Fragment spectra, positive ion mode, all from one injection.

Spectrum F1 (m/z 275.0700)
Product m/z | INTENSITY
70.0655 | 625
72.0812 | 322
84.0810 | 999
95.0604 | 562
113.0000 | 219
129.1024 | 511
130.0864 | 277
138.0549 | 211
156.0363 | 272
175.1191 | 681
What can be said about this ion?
Small ions: 138.0549 C7H8NO2+, 130.0864 C6H12NO2+, 129.1024 C6H13N2O+, 95.0604 C5H7N2+, 84.0810 C5H10N+, 72.0812 C4H10N+, 70.0655 C4H8N+. Commonly read as 84.0810 (lysine or pipecolate immonium), 70.0655 (proline immonium), though other structures fit. RT 0.3 min.

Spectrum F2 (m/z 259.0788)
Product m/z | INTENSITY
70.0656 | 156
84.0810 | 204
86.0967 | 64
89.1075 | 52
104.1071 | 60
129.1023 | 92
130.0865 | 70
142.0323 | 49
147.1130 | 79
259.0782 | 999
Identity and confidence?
Small ions: 84.0810 C5H10N+, 70.0656 C4H8N+. Commonly read as 84.0810 (lysine or pipecolate immonium), 70.0656 (proline immonium), though other structures fit. RT 0.3 min.

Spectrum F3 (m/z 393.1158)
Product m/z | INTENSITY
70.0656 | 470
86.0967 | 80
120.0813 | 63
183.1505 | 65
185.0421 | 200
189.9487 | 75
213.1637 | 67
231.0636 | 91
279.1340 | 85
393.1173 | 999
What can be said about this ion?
Mass differences fit C6H10O5 to 231.0636. Small ions: 120.0813 C8H10N+, 86.0967 C5H12N+, 70.0656 C4H8N+. Commonly read as 86.0967 (leucine or isoleucine immonium), 70.0656 (proline immonium), though other structures fit. RT 2.5 min.

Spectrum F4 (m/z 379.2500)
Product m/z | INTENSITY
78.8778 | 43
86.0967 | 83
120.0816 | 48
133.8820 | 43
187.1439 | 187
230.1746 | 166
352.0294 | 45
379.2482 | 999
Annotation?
Small ions: 120.0816 C8H10N+, 86.0967 C5H12N+. Commonly read as 120.0816 (phenylalanine immonium), 86.0967 (leucine or isoleucine immonium), though other structures fit. RT 2.8 min.

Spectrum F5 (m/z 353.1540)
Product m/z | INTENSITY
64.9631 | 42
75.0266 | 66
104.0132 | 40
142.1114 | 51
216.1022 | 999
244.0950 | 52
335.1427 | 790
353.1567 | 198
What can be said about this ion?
Tentative formulas, best first: C17H25N2O4S+ 0.14. RT 2.9 min.

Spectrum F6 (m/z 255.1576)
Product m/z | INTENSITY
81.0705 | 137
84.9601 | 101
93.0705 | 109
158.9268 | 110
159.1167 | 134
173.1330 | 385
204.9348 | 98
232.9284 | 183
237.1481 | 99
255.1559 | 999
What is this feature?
Mass differences fit H2O to 237.1481. RT 3.3 min.

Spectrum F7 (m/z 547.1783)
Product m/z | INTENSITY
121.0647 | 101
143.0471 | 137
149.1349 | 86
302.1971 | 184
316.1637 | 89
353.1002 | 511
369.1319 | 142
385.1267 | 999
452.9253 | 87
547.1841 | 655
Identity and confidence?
Mass differences fit C6H10O5 to 385.1267. Small ions: 121.0647 C8H9O+. RT 3.7 min.

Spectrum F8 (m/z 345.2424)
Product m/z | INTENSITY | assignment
95.0857 | 336 | C7H11+
105.0700 | 516 | C8H9+
121.1012 | 467 | C9H13+
133.1013 | 497 | C10H13+
159.1170 | 978 | C12H15+
217.0863 | 698 | C13H13O3+
253.1949 | 931 | C19H25+ (loss of C3H8O3)
271.2052 | 430 | C19H27O+ (loss of C3H6O2)
327.2310 | 999 | 
345.2425 | 956 | precursor
What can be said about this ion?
Ion formula C22H33O3+; adduct and structure open. Estimated probability 1.00. RT 4.7 min.
Chance of each structure: Dinorhyocholic acid, CC(C(=O)O)C1CCC2C3C(O)C(O)C4CC(O)CCC4(C)C3CCC12C as [M+H-2H2O]+: 17%; CC1C(=O)OC2CC3C4CCC5CC6OC6CC5(C)C4CCC3(C)C21 as [M+H]+: 9%; CC1C(=O)OC2CC3C4CCC5CC(O)C(O)CC5(C)C4CCC3(C)C21 as [M+H-H2O]+: 7%; CC(C(=O)O)C1CCC2C3CC(=O)C45CC4CCC5(C)C3CCC12C as [M+H]+: 4%; CC1C(=O)OC2CC3C4CCC5CC(=O)CCC5(C)C4CCC3(C)C21 as [M+H]+: 4%; none of these: 59%

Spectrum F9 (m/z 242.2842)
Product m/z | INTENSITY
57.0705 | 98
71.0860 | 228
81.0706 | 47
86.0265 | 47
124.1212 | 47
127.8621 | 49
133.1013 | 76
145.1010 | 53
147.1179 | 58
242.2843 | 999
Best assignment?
Ion formula C16H36N+; adduct and structure open. RT 5.4 min.

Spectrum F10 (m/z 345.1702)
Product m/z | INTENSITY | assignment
72.5234 | 47 | 
98.6058 | 53 | 
177.0541 | 118 | C10H9O3+
217.0858 | 293 | C13H13O3+
228.6340 | 64 | 
345.1703 | 999 | precursor
Identity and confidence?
Ion formula C20H25O5+; adduct and structure open. This scan alone may not settle the call. Estimated probability 0.97. RT 5.6 min.
Chance of each structure for C20H24O5 [M+H]+: CC1=C2C(=CC3C4(C)CCCC(C)(C(=O)O)C4CCC34OC24)OC1=O: 13%; CC1(C(=O)O)CCCC2(C)C3=C(CCC12)C(=O)C1=C(CC3)C(=O)OC1: 5%; none of these: 82%

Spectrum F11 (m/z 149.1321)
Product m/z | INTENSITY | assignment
79.0544 | 191 | C6H7+ (loss of C5H10)
81.0701 | 186 | C6H9+ (loss of C5H8)
91.0543 | 185 | C7H7+ (loss of C4H10)
93.0700 | 777 | C7H9+ (loss of C4H8)
105.0335 | 999 | 
105.0698 | 285 | C8H9+ (loss of C3H8)
107.0858 | 325 | C8H11+ (loss of C3H6)
121.0288 | 175 | 
121.1013 | 793 | C9H13+ (loss of C2H4)
149.1325 | 485 | precursor
Best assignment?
Ion formula C11H17+; adduct and structure open. Estimated probability 1.00. RT 5.8 min.

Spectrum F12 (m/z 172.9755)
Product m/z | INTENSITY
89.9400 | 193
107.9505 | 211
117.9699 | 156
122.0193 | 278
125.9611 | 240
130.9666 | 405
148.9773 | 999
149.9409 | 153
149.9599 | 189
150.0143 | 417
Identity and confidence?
Likely inorganic or metal-containing ion. Estimated probability 0.80. RT 12.0 min.

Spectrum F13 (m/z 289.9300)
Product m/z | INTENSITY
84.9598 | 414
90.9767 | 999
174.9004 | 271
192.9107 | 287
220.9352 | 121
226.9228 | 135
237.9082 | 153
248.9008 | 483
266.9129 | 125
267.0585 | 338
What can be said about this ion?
Likely inorganic or metal-containing ion. Estimated probability 0.80. RT 12.1 min.

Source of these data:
Source: Rattus norvegicus
Instrument: Q Exactive
Preparation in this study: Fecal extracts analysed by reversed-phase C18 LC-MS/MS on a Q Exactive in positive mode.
Material: feces
Treatment: prebiotic diet
Setting: chronic disruption of rhythms
Data set: ONR Primary - Rat - fecal
Accession: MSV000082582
